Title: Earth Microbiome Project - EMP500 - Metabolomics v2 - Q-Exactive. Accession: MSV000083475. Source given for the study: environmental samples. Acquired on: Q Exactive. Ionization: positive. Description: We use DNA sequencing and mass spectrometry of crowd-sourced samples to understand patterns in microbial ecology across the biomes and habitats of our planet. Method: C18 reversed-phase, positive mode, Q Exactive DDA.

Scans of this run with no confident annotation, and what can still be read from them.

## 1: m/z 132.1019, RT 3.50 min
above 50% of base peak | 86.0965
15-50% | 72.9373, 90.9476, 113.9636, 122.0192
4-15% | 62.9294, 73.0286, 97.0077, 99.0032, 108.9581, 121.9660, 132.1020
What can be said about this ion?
Neutral losses: CH2O2 to 86.0965, C3H9N to 73.0286. Fragment formulas: 86.0965 C5H12N+, 73.0286 C3H5O2+. [M+H]+ of C6H13NO2; a weak lead is Leucine, CC(C)CC(N)C(=O)O or something close to it. Class: Carboxylic acids and derivatives.
Ranked candidates for C6H13NO2 [M+H]+: 65% Leucine, CC(C)CC(N)C(=O)O; 6% Isoleucine, CCC(C)C(N)C(=O)O; 29% not listed

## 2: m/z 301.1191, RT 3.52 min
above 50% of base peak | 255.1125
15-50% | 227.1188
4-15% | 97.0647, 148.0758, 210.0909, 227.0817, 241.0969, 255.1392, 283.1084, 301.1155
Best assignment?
Neutral losses: C2H2O3 to 227.1188. Fragment formulas: 255.1125 C15H15N2O2+, 227.1188 C14H15N2O+, 227.0817 C13H11N2O2+, 148.0758 C9H10NO+. C16H17N2O4+; most likely C16H16N2O4 as [M+H]+. No structure assigned.
Ranked candidates for C16H16N2O4 [M+H]+: 5% C=CC1=C(C)C(=CC2=C(C)C(=CCC(=O)O)C(=O)N2)NC1=O (in silico); 5% C=CC1=C(C)C(=O)NC1=CC1=C(C)C(=CCC(=O)O)C(=O)N1 (in silico); 90% not listed

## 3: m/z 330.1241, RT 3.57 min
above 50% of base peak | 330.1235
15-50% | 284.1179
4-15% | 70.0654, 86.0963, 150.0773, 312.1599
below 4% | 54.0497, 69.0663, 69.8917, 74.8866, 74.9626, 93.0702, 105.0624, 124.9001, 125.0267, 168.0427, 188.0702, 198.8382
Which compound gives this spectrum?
Neutral losses: CH2O2 to 284.1179. Low-mass fragments fit 150.0773 C6H8N5+, 93.0702 C7H9+, 86.0963 C5H12N+, 70.0654 C4H8N+.

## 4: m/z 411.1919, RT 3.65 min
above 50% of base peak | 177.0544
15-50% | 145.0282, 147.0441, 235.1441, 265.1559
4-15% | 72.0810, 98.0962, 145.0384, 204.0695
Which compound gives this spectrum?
Likely COc1cc(C=CC(=O)NCCCCNC(=O)C=Cc2ccc(O)cc2)ccc1O (C23H26N2O5, [M+H]+). Class: Cinnamic acids and derivatives.
Ranked candidates for C23H26N2O5 [M+H]+: 71% COc1cc(C=CC(=O)NCCCCNC(=O)C=Cc2ccc(O)cc2)ccc1O; 4% Coumaroyl feruloylputrescine, COc1cc(C=CC(=O)N(CCCCN)C(=O)C=Cc2ccc(O)cc2)ccc1O; 25% not listed

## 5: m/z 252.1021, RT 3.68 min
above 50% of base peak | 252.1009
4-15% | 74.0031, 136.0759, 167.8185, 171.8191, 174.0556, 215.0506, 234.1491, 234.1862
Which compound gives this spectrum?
Neutral losses: C6H6 to 174.0556. Ion formula probably C16H14NO2+. Another ion of the same compound would help confirm this.

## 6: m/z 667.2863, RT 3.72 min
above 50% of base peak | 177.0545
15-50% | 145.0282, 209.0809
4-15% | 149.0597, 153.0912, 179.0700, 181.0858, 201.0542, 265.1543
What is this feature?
Ion formula probably C35H43N2O11+.

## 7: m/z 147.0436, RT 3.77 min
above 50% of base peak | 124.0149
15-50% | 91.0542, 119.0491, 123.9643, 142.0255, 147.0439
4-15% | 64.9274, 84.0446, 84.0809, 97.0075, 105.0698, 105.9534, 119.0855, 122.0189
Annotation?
Neutral losses: CO to 119.0491. Ion formula C9H7O2+; adduct and structure open. Some main peaks are unassigned, so the spectrum may be mixed.

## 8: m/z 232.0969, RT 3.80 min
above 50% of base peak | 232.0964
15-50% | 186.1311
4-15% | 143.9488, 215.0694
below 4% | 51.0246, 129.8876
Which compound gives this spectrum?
Neutral losses: NH3 to 215.0694. Ion formula probably C13H14NO3+. Another ion of the same compound would help confirm this.
